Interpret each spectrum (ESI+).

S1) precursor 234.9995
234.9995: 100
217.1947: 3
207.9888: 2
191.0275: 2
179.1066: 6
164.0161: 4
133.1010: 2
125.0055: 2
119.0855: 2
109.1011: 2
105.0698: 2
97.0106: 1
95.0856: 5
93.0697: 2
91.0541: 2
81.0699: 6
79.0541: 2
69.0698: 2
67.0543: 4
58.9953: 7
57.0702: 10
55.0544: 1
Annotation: C10H7N2OS2+; most likely C10H6N2OS2 as [M+H]+. No structure assigned. Eluted at 8 s.

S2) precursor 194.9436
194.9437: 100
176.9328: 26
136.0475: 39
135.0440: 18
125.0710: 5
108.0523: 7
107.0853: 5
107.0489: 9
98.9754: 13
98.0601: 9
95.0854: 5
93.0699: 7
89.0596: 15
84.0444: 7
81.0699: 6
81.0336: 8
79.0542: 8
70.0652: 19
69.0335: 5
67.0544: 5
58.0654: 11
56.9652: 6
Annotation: Losses from the precursor: H2O to 176.9328. Eluted at 16 s.

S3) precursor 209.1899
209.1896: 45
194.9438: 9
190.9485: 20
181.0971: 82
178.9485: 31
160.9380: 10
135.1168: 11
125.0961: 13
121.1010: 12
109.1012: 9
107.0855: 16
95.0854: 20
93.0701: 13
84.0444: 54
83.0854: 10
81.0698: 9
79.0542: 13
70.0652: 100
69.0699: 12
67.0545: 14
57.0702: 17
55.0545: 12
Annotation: By mass alone: 135.1168 C10H15+, 125.0961 C8H13O+, 121.1010 C9H13+, 109.1012 C8H13+, 107.0855 C8H11+, 95.0854 C7H11+, 93.0701 C7H9+, 83.0854 C6H11+, 81.0698 C6H9+, 79.0542 C6H7+, 69.0699 C5H9+, 67.0545 C5H7+, 57.0702 C4H9+, 55.0545 C4H7+. Eluted at 40 s.

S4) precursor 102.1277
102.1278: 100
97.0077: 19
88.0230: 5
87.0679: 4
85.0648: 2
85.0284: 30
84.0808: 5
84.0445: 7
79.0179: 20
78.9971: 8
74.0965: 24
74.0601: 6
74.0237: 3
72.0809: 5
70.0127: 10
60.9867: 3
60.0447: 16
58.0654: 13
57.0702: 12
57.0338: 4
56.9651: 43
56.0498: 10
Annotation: C6H16N+; most likely C6H15N as [M+H]+. No structure assigned. Eluted at 41 s.

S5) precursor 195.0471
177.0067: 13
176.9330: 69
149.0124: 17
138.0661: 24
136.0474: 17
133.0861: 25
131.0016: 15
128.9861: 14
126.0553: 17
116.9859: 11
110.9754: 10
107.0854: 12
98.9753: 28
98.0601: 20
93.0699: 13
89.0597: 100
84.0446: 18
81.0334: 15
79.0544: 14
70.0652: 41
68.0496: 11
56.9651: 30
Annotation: By mass alone: 107.0854 C8H11+, 93.0699 C7H9+, 81.0334 C5H5O+, 79.0544 C6H7+. Eluted at 58 s.

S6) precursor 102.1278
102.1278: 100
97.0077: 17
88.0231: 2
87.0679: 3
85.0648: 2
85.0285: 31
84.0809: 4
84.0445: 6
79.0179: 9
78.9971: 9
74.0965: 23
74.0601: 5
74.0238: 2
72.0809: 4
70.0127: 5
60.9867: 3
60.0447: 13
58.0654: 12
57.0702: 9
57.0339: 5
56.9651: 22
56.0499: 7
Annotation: C6H16N+; most likely C6H15N as [M+H]+. No structure assigned. Eluted at 67 s.

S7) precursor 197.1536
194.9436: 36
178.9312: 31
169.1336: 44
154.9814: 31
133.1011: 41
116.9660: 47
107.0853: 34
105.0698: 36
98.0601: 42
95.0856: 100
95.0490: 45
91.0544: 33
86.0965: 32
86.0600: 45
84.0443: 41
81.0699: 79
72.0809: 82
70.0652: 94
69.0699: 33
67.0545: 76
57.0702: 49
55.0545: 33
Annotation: By mass alone: 169.1336 C9H17N2O+, 107.0853 C8H11+, 95.0856 C7H11+, 95.0490 C6H7O+, 81.0699 C6H9+, 69.0699 C5H9+, 67.0545 C5H7+, 57.0702 C4H9+, 55.0545 C4H7+. Eluted at 89 s.

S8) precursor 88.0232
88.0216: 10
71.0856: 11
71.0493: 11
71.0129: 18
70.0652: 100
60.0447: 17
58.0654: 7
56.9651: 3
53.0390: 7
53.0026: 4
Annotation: Not annotated. Eluted at 102 s.

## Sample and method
MS platform: Q Exactive
Run type: blank
Method: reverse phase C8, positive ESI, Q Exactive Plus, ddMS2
Project: Mice GIMap Large-Intestine Positive
